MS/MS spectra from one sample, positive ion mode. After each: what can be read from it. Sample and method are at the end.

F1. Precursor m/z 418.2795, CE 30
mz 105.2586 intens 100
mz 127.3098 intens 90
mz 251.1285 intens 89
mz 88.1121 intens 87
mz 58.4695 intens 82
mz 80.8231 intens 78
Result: Best ion formula, uncertain: C21H40NO7+. This ion alone may not settle the call. Much of the strong signal is not assigned to this ion. The spectrum may be mixed. Elutes at 531 s.

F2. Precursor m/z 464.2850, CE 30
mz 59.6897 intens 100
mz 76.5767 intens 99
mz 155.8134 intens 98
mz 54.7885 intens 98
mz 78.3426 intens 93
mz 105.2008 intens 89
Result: Best ion formula, uncertain: C22H42NO9+. This ion alone may not settle the call. Much of the strong signal is not assigned to this ion. Elutes at 531 s.

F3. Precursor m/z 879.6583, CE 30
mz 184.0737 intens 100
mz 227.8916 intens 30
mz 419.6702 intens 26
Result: Probably PC 42:6, C50H88NO8P, as [M+NH4]+. Elutes at 531 s.
Peaks: 184.0737 C5H15NO4P+

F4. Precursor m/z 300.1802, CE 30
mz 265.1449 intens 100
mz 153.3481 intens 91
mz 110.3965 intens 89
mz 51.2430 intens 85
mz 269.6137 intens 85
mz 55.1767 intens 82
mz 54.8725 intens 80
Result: Ion formula C15H26NO5+; adduct and structure open. This scan alone may not settle the call. Much of the strong signal is not assigned to this ion. Elutes at 531 s.

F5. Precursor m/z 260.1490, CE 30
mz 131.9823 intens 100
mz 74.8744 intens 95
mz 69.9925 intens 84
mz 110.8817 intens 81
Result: Best ion formula, uncertain: C12H22NO5+. This scan alone may not settle the call. Much of the strong signal is not assigned to this ion. Elutes at 531 s.

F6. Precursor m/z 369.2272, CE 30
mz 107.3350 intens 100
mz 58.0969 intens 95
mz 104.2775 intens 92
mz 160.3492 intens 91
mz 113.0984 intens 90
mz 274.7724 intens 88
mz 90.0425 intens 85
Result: Best ion formula, uncertain: C20H33O6+. This ion alone may not settle the call. Much of the strong signal is not assigned to this ion. Elutes at 532 s.

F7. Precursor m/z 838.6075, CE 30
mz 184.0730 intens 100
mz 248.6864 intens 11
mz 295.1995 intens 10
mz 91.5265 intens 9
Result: Best ion formula, uncertain: C46H85N3O8P+. This ion alone may not settle the call. Elutes at 532 s.
Peaks: 184.0730 C5H15NO4P+

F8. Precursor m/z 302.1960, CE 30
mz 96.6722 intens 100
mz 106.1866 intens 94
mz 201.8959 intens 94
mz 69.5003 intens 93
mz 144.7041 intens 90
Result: Best ion formula, uncertain: C15H28NO5+. This scan alone may not settle the call. Much of the strong signal is not assigned to this ion. Elutes at 532 s.

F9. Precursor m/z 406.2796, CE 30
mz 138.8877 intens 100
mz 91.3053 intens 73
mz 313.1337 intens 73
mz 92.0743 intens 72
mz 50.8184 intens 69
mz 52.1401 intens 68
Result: Best ion formula, uncertain: C20H40NO7+. This ion alone may not settle the call. Much of the strong signal is not assigned to this ion. The spectrum may be mixed. Elutes at 533 s.

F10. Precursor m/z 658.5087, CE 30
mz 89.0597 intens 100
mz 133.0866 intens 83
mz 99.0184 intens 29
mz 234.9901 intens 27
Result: Ion C33H72NO11+, likely [M+NH4]+ of C33H68O11; structure open. Likely class: Organooxygen compounds. This scan alone may not settle the call. Elutes at 533 s.
Peaks: 133.0866 C6H13O3+ | 89.0597 C4H9O2+
Ranked candidates for C33H68O11 [M+NH4]+: C13-Alcohol-10-ethoxylate, CCCCCCCCCCCCCOCCOCCOCCOCCOCCOCCOCCOCCOCCOCCO: 30% | CC(C)CCCCCCCCCCOCCOCCOCCOCCOCCOCCOCCOCCOCCOCCO: 3% | something else: 67%

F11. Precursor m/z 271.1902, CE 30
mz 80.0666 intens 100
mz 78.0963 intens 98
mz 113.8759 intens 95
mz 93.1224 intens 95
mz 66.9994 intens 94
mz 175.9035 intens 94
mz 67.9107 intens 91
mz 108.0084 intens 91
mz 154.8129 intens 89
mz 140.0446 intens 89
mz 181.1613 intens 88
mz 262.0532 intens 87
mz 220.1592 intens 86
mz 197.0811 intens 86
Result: Best ion formula, uncertain: C15H27O4+. This ion alone may not settle the call. Much of the strong signal is not assigned to this ion. The spectrum may be mixed. Elutes at 533 s.

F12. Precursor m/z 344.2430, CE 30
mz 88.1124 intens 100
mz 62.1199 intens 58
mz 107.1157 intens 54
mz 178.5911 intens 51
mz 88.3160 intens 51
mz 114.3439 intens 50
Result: Ion formula C18H34NO5+; adduct and structure open. This scan alone may not settle the call. Much of the strong signal is not assigned to this ion. The spectrum may be mixed. Elutes at 533 s.

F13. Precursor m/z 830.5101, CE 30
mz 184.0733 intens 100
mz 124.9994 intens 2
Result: Best ion formula, uncertain: C45H78KNO8P+. The spectrum may be mixed. Elutes at 534 s.

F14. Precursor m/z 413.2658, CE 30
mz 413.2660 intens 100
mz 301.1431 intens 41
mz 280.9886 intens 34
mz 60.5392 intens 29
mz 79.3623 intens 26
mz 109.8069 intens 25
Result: Best ion formula, uncertain: C24H38NaO4+. This scan alone may not settle the call. Elutes at 534 s.

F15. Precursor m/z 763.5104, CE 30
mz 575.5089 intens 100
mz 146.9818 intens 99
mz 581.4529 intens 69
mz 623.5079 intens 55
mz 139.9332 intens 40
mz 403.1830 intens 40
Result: Ion formula C43H73NO8P+; adduct and structure open. What was isolated is the M+1 isotope of that ion. The spectrum may be mixed. Elutes at 534 s.

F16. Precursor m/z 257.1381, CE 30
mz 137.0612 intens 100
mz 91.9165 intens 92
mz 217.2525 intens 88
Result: Best ion formula, uncertain: C13H21O5+. This ion alone may not settle the call. Much of the strong signal is not assigned to this ion. Elutes at 534 s.

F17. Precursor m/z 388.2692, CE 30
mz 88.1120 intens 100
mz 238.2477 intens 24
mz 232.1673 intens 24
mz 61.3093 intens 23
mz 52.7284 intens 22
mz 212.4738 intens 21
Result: Best ion formula, uncertain: C20H38NO6+. This scan alone may not settle the call. The spectrum may be mixed. Elutes at 534 s.
Peaks: 88.1120 C5H14N+

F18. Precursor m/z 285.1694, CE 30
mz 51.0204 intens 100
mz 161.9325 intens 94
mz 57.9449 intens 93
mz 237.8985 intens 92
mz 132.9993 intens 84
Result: Best ion formula, uncertain: C15H25O5+. This ion alone may not settle the call. Much of the strong signal is not assigned to this ion. Elutes at 534 s.

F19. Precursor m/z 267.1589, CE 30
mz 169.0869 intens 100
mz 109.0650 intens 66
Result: Best ion formula, uncertain: C15H23O4+. This scan alone may not settle the call. Elutes at 534 s.

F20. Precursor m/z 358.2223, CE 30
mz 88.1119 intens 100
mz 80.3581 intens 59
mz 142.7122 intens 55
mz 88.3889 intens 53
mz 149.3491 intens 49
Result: Best ion formula, uncertain: C18H32NO6+. This ion alone may not settle the call. Much of the strong signal is not assigned to this ion. Elutes at 534 s.

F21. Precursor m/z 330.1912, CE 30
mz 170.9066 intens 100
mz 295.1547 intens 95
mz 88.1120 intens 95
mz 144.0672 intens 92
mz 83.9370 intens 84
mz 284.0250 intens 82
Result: Best ion formula, uncertain: C16H28NO6+. This scan alone may not settle the call. Much of the strong signal is not assigned to this ion. The spectrum may be mixed. Elutes at 534 s.

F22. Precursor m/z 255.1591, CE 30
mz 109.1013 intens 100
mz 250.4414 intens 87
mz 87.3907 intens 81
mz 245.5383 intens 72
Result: Ion formula C14H23O4+; adduct and structure open. This scan alone may not settle the call. Much of the strong signal is not assigned to this ion. The spectrum may be mixed. Elutes at 534 s.

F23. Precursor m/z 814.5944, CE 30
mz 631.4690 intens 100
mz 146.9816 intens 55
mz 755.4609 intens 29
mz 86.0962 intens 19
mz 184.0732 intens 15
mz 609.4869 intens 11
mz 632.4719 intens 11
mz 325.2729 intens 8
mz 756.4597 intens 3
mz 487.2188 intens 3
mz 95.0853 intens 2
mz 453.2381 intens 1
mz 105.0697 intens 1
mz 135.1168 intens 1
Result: Best ion formula, uncertain: C45H85NO9P+. The spectrum may be mixed. Elutes at 534 s.
Peaks: 631.4690 C35H68O7P+ | 609.4869 C36H68NO4P+• | 325.2729 C20H37O3+ | 184.0732 C5H15NO4P+ | 86.0962 C5H12N+

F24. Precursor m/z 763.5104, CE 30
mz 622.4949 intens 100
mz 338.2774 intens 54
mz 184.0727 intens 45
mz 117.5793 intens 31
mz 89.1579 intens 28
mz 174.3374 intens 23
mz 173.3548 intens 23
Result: Best ion formula, uncertain: C43H73NO8P+. What was isolated is the M+1 isotope of that ion. The spectrum may be mixed. Elutes at 534 s.

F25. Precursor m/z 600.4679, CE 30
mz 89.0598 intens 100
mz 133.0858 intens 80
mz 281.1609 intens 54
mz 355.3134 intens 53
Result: Best ion formula, uncertain: C30H66NO10+. Likely class: Organooxygen compounds. Elutes at 535 s.
Peaks: 281.1609 C15H23NO4+• | 133.0858 C6H13O3+ | 89.0598 C4H9O2+

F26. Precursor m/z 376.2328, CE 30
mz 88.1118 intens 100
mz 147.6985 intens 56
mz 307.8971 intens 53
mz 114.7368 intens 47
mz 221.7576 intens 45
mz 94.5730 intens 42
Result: Best ion formula, uncertain: C18H34NO7+. This scan alone may not settle the call. Much of the strong signal is not assigned to this ion. Elutes at 535 s.

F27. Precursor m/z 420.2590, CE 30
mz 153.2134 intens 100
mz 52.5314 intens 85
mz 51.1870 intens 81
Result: Best ion formula, uncertain: C20H38NO8+. This ion alone may not settle the call. Much of the strong signal is not assigned to this ion. Elutes at 535 s.

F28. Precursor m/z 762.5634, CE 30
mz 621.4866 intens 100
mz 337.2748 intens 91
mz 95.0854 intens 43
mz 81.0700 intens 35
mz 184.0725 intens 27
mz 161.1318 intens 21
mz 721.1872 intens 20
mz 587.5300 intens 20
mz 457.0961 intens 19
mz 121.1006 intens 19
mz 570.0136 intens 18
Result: Low-mass fragments fit 161.1318 C12H17+, 121.1006 C9H13+, 95.0854 C7H11+, 81.0700 C6H9+. The spectrum may be mixed. Elutes at 535 s.

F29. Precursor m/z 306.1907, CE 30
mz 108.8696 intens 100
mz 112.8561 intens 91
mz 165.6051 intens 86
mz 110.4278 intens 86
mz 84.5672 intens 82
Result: Best ion formula, uncertain: C14H28NO6+. This scan alone may not settle the call. Much of the strong signal is not assigned to this ion. Elutes at 535 s.

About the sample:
Sample origin: Caenorhabditis elegans
Instrument: Thermo Orbitrap ID-X Tribrid
Sample: medium: NGM plates with OP50, 51 mM NaCl; time: day 1 adult; material: whole worms (day 1 adults); method: positive mode lipidomics, C18; genotype: osm-8(dr170) mutant; sample source: C.Elegans tissue
Title: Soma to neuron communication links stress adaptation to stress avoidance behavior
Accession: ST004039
